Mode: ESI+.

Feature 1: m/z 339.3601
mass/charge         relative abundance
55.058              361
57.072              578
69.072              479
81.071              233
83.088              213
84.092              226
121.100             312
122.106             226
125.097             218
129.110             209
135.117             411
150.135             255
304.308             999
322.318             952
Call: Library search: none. No confident formula. Small ions: 135.117 C10H15+. Retention 280 s.

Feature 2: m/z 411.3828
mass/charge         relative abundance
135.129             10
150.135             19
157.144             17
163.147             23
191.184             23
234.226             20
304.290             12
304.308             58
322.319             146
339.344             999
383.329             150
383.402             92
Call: The ion is C26H51O3+. This scan alone may not settle the call. Much of the strong signal is not assigned to this ion. Retention 280 s.

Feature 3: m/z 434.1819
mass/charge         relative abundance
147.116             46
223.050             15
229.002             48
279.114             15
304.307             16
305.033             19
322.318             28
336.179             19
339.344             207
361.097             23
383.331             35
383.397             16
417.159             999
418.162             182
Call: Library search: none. Ranked ion formulas (unconfirmed): C21H29N3O5P+ 0.30. Losses from the precursor: NH3 to 417.159. Retention 280 s.

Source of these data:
Run type: pooled QC
Project: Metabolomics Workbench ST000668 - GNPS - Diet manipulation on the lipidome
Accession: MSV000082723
